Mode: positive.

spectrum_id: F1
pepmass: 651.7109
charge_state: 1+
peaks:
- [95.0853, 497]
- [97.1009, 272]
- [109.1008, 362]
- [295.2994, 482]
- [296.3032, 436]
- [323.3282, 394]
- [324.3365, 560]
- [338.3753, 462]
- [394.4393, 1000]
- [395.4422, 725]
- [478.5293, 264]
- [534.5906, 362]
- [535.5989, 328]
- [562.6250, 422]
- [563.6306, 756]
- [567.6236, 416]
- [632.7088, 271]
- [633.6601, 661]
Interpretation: Fragments with one fitting formula: 109.1008 C8H13+, 97.1009 C7H13+, 95.0853 C7H11+. No formula scored well. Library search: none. Retention time: 4138 s.

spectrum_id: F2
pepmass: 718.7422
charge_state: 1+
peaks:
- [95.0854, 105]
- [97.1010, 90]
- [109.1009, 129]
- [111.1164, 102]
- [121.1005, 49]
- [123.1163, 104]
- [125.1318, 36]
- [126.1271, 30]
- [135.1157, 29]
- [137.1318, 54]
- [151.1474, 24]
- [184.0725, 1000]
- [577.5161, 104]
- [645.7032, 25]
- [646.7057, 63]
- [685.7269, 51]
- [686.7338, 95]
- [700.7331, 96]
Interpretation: Fragments with one fitting formula: 123.1163 C9H15+, 109.1009 C8H13+, 95.0854 C7H11+. No formula scored well. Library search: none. Retention time: 4139 s.

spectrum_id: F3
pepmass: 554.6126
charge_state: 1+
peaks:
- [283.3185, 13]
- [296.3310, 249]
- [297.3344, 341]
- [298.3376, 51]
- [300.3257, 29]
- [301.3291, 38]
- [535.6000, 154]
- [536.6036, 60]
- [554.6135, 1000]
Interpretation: Likely inorganic or metal-containing ion. This scan alone may not settle the call. Retention time: 4140 s.

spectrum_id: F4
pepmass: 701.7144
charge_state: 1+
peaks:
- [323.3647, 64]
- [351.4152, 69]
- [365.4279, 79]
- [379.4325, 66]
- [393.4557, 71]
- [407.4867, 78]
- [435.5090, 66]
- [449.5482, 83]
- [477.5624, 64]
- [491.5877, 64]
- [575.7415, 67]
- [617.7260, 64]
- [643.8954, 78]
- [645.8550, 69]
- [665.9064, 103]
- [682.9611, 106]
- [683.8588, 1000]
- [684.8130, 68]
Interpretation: Best ion formula, uncertain: C48H93O2+. This ion alone may not settle the call. Retention time: 4143 s.

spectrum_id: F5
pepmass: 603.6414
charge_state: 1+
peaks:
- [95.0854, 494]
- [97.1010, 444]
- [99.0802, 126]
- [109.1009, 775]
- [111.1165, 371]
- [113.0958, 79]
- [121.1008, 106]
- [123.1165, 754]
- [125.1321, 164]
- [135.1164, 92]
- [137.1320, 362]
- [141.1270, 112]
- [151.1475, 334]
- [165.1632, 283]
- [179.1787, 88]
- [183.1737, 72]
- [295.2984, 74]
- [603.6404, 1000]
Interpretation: Best ion formula, uncertain: C42H83O+. Retention time: 4147 s.

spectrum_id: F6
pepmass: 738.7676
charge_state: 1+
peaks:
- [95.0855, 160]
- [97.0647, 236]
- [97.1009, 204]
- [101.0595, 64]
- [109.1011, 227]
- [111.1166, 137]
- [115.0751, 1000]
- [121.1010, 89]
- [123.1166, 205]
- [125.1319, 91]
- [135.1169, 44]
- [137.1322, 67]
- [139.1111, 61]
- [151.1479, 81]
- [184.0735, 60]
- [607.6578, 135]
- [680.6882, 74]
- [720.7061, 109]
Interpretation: Fragments with one fitting formula: 123.1166 C9H15+, 109.1011 C8H13+, 97.1009 C7H13+. Candidate ion formulas, none certain: C48H100NO3+ 0.40. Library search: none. Retention time: 4151 s.

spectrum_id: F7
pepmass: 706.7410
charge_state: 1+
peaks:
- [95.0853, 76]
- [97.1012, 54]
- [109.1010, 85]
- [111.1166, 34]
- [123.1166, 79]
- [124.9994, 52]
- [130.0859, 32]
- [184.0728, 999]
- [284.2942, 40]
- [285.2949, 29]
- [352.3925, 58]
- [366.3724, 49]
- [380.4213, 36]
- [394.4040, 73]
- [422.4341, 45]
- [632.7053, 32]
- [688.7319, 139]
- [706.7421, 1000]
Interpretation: Mass differences fit H2O to 688.7319. Fragments with one fitting formula: 123.1166 C9H15+, 109.1010 C8H13+, 95.0853 C7H11+. No formula scored well. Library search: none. Retention time: 4157 s.

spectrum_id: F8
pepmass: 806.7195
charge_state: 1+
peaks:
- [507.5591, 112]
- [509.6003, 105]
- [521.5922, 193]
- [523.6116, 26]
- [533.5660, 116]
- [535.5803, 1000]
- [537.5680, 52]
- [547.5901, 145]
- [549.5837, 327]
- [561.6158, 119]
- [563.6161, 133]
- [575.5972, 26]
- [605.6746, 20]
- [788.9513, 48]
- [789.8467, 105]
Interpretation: The ion is C50H96NO6+. This scan alone may not settle the call. Retention time: 4162 s.

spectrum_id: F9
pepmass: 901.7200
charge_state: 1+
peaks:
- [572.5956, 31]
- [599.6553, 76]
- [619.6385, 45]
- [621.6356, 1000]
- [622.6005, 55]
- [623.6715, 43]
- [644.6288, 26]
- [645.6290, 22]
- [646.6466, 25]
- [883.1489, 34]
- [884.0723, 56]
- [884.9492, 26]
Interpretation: Best ion formula, uncertain: C57H98NaO6+. Retention time: 4163 s.

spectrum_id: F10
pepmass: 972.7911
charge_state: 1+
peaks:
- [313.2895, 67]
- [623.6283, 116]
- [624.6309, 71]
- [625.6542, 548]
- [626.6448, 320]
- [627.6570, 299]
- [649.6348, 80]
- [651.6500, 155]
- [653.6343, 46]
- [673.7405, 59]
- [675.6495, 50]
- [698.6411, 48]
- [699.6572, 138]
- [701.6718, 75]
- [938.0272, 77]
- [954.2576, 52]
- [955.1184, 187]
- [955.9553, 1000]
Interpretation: The ion is C63H106NO6+. This scan alone may not settle the call. Retention time: 4168 s.

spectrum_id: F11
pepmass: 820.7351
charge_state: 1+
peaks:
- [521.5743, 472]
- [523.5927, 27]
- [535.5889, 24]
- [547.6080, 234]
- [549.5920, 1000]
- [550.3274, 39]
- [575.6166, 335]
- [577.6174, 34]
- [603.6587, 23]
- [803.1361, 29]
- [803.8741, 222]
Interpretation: The ion is C51H98NO6+. This scan alone may not settle the call. Retention time: 4170 s.

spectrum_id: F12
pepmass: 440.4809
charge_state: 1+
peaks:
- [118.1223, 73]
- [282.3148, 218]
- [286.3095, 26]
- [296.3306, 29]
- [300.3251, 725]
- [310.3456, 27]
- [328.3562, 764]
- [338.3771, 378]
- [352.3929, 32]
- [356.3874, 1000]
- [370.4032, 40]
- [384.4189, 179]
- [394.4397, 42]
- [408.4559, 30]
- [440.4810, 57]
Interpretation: Mass differences fit C4H8 to 384.4189. Fragments with one fitting formula: 118.1223 C6H16NO+. Candidate ion formulas, none certain: C29H62NO+ 0.82. Top candidate: [M+H]+ of C29H61NO. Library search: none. Retention time: 4170 s.

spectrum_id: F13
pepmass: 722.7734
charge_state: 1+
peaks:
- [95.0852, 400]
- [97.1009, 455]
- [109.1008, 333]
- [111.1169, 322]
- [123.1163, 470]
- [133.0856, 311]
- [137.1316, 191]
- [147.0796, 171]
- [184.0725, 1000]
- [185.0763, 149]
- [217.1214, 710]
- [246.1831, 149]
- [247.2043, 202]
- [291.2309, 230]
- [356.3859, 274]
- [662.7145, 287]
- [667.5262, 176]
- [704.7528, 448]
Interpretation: Fragments with one fitting formula: 109.1008 C8H13+, 97.1009 C7H13+, 95.0852 C7H11+. No formula scored well. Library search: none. Retention time: 4171 s.

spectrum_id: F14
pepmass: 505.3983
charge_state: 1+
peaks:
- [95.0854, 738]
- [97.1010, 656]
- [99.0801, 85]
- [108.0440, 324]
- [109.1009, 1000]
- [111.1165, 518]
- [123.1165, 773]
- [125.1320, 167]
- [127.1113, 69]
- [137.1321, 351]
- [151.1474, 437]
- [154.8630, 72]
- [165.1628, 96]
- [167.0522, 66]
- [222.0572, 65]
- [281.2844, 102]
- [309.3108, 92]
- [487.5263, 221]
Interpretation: Fragments with one fitting formula: 123.1165 C9H15+, 109.1009 C8H13+, 95.0854 C7H11+. Candidate ion formulas, none certain: C30H53N2O4+ 0.29. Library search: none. Retention time: 4173 s.

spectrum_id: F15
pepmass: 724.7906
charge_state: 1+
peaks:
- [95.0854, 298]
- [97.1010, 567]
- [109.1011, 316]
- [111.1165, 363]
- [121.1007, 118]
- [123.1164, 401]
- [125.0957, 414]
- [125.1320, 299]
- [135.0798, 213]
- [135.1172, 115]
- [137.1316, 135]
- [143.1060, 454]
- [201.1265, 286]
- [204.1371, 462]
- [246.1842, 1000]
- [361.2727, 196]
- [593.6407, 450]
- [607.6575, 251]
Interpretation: Fragments with one fitting formula: 123.1164 C9H15+, 111.1165 C8H15+, 97.1010 C7H13+. No formula scored well. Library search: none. Retention time: 4178 s.

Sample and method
Sample origin: Homo sapiens
Acquired on: LTQ Orbitrap Velos
Sample: material: primary lung fibroblasts; treatment: icMERS-CoV infection; time: 24 h; method: lipidomics LC-MS/MS, HSST3 column, positive mode
Project: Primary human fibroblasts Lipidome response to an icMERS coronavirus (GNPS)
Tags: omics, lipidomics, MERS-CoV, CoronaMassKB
